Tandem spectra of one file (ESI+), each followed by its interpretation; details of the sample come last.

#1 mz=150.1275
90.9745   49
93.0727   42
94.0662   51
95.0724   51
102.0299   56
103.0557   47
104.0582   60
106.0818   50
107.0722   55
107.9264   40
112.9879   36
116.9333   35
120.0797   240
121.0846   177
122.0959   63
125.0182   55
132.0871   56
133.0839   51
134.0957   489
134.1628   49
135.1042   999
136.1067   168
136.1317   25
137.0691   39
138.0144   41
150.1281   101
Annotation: Composition C10H16N+; not identified further. A better scan would help confirm this. Observed at 3.2 min.
Annotated peaks: m/z 94.0662 C6H8N+ | m/z 120.0797 C8H10N+ | m/z 122.0959 C8H12N+ | m/z 134.0957 C9H12N+ | m/z 150.1281 C10H16N+ precursor

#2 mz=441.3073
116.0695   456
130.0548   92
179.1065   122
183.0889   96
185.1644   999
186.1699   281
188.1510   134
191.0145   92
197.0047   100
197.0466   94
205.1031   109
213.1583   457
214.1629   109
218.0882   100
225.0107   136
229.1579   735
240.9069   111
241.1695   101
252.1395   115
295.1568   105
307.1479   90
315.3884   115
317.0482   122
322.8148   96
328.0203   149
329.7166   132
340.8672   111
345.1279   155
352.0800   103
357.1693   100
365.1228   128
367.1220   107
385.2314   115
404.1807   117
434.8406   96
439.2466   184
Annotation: C22H41N4O5+; most likely C22H40N4O5 as [M+H]+. No structure assigned. A better scan would help confirm this. Observed at 3.5 min.
Annotated peaks: m/z 116.0695 C5H10NO2+ | m/z 179.1065 C11H15O2+ | m/z 185.1644 C10H21N2O+ | m/z 205.1031 C16H13+ | m/z 213.1583 C11H21N2O2+ | m/z 229.1579 C16H21O+ | m/z 241.1695 C16H21N2+ | m/z 295.1568 C16H23O5+

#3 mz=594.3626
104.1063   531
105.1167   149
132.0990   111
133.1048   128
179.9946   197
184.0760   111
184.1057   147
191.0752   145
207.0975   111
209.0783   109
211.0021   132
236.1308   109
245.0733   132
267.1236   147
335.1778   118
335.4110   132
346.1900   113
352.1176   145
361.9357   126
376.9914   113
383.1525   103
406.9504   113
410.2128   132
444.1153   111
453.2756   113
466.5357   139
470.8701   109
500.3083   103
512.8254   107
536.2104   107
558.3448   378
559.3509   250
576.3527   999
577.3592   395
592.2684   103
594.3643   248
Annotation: Best ion formula, uncertain: C32H52NO9+. Observed at 4.6 min.
Annotated peaks: m/z 104.1063 C5H14NO+ | m/z 184.0760 C12H10NO+ | m/z 209.0783 C11H13O4+ | m/z 236.1308 C13H18NO3+ | m/z 267.1236 C14H19O5+ | m/z 346.1900 C16H28NO7+ | m/z 410.2128 C21H32NO7+ | m/z 558.3448 C32H48NO7+ | m/z 576.3527 C32H50NO8+ | m/z 594.3643 C32H52NO9+ precursor
Structure candidates for C32H51NO9 [M+H]+, most likely first: Protoveratridine, CCC(C)C(=O)OC1CCC2(C)C3CC(O)C4C5(O)C(O)C(O)C6C(CN7CC(C)CCC7C6(C)O)C5CC42OC13O 0.14 | CCC(C)C(=O)C12CC(O)C3C4(O)C(O)C(O)C5C(CN6CC(C)CCC6C5(C)O)C4CC34OC1(O)C(O)CCC42C 0.04 | none of these 0.82

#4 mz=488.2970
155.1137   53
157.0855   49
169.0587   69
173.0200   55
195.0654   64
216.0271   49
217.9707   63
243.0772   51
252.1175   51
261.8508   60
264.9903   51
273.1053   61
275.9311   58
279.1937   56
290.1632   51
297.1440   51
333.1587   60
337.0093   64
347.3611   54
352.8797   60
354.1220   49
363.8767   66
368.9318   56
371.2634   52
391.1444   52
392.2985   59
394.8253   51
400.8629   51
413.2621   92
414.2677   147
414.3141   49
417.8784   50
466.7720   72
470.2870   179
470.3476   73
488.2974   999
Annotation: Best ion formula, uncertain: C26H43NNaO6+. A better scan would help confirm this. Observed at 4.7 min.

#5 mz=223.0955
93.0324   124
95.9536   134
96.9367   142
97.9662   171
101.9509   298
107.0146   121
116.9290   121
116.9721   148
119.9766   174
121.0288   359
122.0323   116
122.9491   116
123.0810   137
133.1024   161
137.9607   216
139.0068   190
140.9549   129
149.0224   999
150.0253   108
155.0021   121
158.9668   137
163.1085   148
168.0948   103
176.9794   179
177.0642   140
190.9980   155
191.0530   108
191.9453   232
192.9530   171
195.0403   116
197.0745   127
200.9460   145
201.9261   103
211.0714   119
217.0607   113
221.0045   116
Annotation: Best ion formula, uncertain: C12H15O4+. Some main peaks are unassigned, so the spectrum may be mixed. Observed at 4.8 min.

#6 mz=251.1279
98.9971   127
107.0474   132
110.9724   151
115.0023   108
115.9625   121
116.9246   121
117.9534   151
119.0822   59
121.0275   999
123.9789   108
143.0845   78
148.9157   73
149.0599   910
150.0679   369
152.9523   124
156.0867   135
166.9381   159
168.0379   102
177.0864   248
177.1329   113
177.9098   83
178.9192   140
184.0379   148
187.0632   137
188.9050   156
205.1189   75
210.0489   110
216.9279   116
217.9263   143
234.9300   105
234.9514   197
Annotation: C14H19O4+; most likely C14H18O4 as [M+H]+. No structure assigned. Some main peaks are unassigned, so the spectrum may be mixed. Observed at 4.8 min.

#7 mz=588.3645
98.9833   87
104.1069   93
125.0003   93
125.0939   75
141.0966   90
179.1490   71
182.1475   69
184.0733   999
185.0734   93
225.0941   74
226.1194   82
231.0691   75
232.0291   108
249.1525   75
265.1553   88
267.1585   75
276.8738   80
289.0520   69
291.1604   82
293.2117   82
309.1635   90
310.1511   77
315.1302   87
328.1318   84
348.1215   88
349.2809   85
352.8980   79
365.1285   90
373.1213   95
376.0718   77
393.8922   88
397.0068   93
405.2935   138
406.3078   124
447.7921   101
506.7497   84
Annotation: A weak lead: PC 22:3, C30H54NO8P, [M+H]+. Observed at 5.1 min.
Annotated peaks: m/z 98.9833 H4O4P+ | m/z 104.1069 C5H14NO+ | m/z 125.0003 C2H6O4P+ | m/z 184.0733 C5H15NO4P+ | m/z 226.1194 C8H21NO4P+ | m/z 265.1553 C12H26O4P+ | m/z 267.1585 C15H23O4+ | m/z 291.1604 C17H23O4+ | m/z 293.2117 C18H29O3+ | m/z 328.1318 C15H23NO5P+ | m/z 348.1215 C14H23NO7P+

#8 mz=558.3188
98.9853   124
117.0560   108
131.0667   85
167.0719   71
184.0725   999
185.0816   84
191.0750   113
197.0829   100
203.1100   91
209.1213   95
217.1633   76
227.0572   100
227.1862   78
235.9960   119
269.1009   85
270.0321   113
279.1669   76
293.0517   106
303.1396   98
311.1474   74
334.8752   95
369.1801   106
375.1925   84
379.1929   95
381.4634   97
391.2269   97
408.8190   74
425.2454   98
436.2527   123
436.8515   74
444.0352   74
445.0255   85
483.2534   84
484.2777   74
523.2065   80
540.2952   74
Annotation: Best ion formula, uncertain: C28H49NO8P+. A better scan would help confirm this. Observed at 5.2 min.
Annotated peaks: m/z 98.9853 H4O4P+ | m/z 117.0560 C5H9O3+ | m/z 167.0719 C9H11O3+ | m/z 184.0725 C5H15NO4P+ | m/z 185.0816 C9H13O4+ | m/z 303.1396 C21H19O2+ | m/z 369.1801 C19H30O5P+ | m/z 375.1925 C18H32O6P+ | m/z 425.2454 C23H38O5P+ | m/z 436.2527 C27H34NO4+ | m/z 483.2534 C25H40O7P+ | m/z 484.2777 C25H43NO6P+

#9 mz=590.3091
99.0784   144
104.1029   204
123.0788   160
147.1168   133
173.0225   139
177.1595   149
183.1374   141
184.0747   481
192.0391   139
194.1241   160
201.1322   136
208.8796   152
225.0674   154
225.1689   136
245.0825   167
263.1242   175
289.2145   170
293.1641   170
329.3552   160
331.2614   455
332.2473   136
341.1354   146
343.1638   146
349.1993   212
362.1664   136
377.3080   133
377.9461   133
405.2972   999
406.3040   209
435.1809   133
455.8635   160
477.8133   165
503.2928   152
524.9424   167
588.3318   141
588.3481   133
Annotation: A weak lead: PS 22:3, C28H48NO10P, [M+H]+. Observed at 5.2 min.
Annotated peaks: m/z 123.0788 C8H11O+ | m/z 147.1168 C11H15+ | m/z 183.1374 C11H19O2+ | m/z 245.0825 C14H13O4+ | m/z 289.2145 C19H29O2+ | m/z 331.2614 C22H35O2+ | m/z 341.1354 C13H26O8P+ | m/z 349.1993 C20H29O5+ | m/z 405.2972 C25H41O4+ | m/z 406.3040 C21H45NO4P+ | m/z 435.1809 C19H32O9P+

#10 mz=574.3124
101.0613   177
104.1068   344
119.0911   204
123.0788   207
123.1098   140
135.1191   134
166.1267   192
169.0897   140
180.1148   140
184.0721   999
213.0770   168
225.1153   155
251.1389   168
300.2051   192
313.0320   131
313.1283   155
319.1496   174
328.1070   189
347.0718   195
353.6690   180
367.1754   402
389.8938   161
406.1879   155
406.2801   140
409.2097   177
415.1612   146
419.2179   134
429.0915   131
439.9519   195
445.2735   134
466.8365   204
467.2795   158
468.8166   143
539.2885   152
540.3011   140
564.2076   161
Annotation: Best ion formula, uncertain: C28H49NO9P+. A better scan would help confirm this. Observed at 5.3 min.
Annotated peaks: m/z 101.0613 C5H9O2+ | m/z 104.1068 C5H14NO+ | m/z 123.0788 C8H11O+ | m/z 184.0721 C5H15NO4P+ | m/z 213.0770 C10H13O5+ | m/z 251.1389 C11H24O4P+ | m/z 319.1496 C11H28O8P+ | m/z 419.2179 C20H36O7P+ | m/z 445.2735 C23H42O6P+ | m/z 467.2795 C22H44O8P+
Structure candidates for C28H50NO10P [M+H-H2O]+, most likely first: 2-(prostaglandin H2)-glycero-3-phosphocholine, CCCCCC(O)C=CC1C2CC(OO2)C1CC=CCCCC(=O)OC(CO)COP(=O)([O-])OCC[N+](C)(C)C 0.13 | 2-(prostaglandin E2)-glycero-3-phosphocholine, CCCCCC(O)C=CC1C(O)CC(=O)C1CC=CCCCC(=O)OC(CO)COP(=O)([O-])OCC[N+](C)(C)C 0.13 | none of these 0.74

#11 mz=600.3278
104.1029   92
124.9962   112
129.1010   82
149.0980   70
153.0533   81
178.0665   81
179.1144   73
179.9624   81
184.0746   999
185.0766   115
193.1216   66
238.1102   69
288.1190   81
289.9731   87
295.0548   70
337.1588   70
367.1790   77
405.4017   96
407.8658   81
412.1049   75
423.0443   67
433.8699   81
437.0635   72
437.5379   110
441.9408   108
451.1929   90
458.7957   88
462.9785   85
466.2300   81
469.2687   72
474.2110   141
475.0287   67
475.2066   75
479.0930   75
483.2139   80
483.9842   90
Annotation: A weak lead: PC 22:5;O, C30H50NO9P, [M+H]+. Observed at 5.4 min.
Annotated peaks: m/z 153.0533 C8H9O3+ | m/z 178.0665 C13H8N+ | m/z 193.1216 C12H17O2+ | m/z 288.1190 C9H23NO7P+ | m/z 337.1588 C18H26O4P+ | m/z 466.2300 C24H37NO6P+ | m/z 469.2687 C25H42O6P+ | m/z 475.2066 C22H36O9P+ | m/z 483.2139 C24H36O8P+

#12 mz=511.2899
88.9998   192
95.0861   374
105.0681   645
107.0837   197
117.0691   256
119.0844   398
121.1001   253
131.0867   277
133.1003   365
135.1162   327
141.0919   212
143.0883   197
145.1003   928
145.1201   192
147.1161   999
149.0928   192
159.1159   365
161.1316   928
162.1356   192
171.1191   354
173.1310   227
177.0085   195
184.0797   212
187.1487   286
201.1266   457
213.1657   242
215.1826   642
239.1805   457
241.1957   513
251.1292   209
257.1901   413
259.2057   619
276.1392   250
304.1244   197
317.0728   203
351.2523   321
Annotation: Best ion formula, uncertain: C27H43O9+. Observed at 5.4 min.
Annotated peaks: m/z 95.0861 C7H11+ | m/z 105.0681 C8H9+ | m/z 107.0837 C8H11+ | m/z 117.0691 C9H9+ | m/z 119.0844 C9H11+ | m/z 121.1001 C9H13+ | m/z 131.0867 C10H11+ | m/z 133.1003 C10H13+ | m/z 135.1162 C10H15+ | m/z 141.0919 C8H13O2+ | m/z 145.1003 C11H13+ | m/z 147.1161 C11H15+ | m/z 159.1159 C12H15+ | m/z 161.1316 C12H17+ | m/z 173.1310 C13H17+ | m/z 187.1487 C14H19+ | m/z 201.1266 C14H17O+ | m/z 213.1657 C16H21+ | m/z 239.1805 C18H23+ | m/z 241.1957 C18H25+ | m/z 251.1292 C14H19O4+ | m/z 257.1901 C18H25O+ | m/z 259.2057 C18H27O+ | m/z 351.2523 C21H35O4+

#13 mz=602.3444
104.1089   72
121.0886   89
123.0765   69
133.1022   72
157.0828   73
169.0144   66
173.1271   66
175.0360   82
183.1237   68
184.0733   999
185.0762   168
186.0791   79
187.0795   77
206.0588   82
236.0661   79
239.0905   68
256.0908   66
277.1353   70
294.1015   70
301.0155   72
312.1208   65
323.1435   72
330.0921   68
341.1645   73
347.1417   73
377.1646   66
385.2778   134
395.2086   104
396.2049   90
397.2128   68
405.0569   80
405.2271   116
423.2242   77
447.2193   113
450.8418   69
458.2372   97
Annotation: A weak lead: PC 22:4;O, C30H52NO9P, [M+H]+. Observed at 5.5 min.
Annotated peaks: m/z 133.1022 C10H13+ | m/z 169.0144 C7H5O5+ | m/z 175.0360 C3H12O6P+ | m/z 184.0733 C5H15NO4P+ | m/z 236.0661 C8H15NO5P+ | m/z 239.0905 C12H15O5+ | m/z 397.2128 C21H34O5P+ | m/z 447.2193 C21H36O8P+

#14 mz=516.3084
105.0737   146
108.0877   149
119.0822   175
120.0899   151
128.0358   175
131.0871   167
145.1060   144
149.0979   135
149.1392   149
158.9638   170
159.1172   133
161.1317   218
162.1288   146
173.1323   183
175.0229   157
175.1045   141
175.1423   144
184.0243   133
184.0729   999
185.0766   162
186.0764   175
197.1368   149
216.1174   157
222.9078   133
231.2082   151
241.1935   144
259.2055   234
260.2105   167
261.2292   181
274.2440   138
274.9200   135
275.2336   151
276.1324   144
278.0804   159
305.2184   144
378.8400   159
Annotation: A weak lead: LPC 18:4, C26H46NO7P, [M+H]+. A better scan would help confirm this. Observed at 5.5 min.
Annotated peaks: m/z 128.0358 C5H6NO3+ | m/z 131.0871 C10H11+ | m/z 149.0979 C10H13O+ | m/z 159.1172 C12H15+ | m/z 161.1317 C12H17+ | m/z 162.1288 C11H16N+ | m/z 173.1323 C13H17+ | m/z 184.0729 C5H15NO4P+ | m/z 231.2082 C17H27+ | m/z 241.1935 C18H25+ | m/z 259.2055 C18H27O+ | m/z 275.2336 C19H31O+

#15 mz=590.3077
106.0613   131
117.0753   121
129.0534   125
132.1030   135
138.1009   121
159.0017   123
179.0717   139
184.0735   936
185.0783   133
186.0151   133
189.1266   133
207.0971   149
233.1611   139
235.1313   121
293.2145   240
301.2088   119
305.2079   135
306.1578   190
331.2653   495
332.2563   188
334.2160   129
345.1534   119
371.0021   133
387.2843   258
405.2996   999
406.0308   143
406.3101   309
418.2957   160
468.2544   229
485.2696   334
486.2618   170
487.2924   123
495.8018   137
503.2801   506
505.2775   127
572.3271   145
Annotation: Likely the lipid PS 22:3 (C28H48NO10P, [M+H]+). A better scan would help confirm this. Observed at 5.6 min.
Annotated peaks: m/z 129.0534 C6H9O3+ | m/z 132.1030 C6H14NO2+ | m/z 179.0717 C10H11O3+ | m/z 186.0151 C3H9NO6P+ | m/z 189.1266 C13H17O+ | m/z 235.1313 C14H19O3+ | m/z 305.2079 C19H29O3+ | m/z 331.2653 C22H35O2+ | m/z 332.2563 C21H34NO2+ | m/z 334.2160 C16H33NO4P+ | m/z 405.2996 C25H41O4+ | m/z 406.3101 C21H45NO4P+ | m/z 418.2957 C25H40NO4+ | m/z 486.2618 C24H41NO7P+

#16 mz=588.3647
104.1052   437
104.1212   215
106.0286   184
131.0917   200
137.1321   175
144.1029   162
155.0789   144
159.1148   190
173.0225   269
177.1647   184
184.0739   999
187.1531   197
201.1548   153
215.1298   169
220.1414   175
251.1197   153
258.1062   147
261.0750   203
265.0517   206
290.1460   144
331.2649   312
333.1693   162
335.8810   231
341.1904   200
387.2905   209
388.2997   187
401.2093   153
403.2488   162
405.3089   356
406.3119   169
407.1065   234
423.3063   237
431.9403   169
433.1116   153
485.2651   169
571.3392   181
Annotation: Best ion formula, uncertain: C30H55NO8P+. A better scan would help confirm this. Observed at 5.6 min.
Annotated peaks: m/z 104.1052 C5H14NO+ | m/z 106.0286 C6H4NO+ | m/z 137.1321 C10H17+ | m/z 144.1029 C7H14NO2+ | m/z 177.1647 C13H21+ | m/z 331.2649 C22H35O2+ | m/z 333.1693 C12H30O8P+ | m/z 341.1904 C18H30O4P+ | m/z 387.2905 C25H39O3+ | m/z 401.2093 C20H34O6P+ | m/z 485.2651 C25H42O7P+ | m/z 571.3392 C30H52O8P+

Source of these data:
Species: Acropora yongei
Instrument: maXis
Study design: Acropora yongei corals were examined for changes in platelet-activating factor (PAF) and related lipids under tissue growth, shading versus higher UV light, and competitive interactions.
Run details: method: C18 UPLC, positive ESI, maXis Q-TOF; material: coral tissue extract; extract: 70% methanol
Study: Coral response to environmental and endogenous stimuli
Tags: coral, bleaching, growth, ontogeny
MassIVE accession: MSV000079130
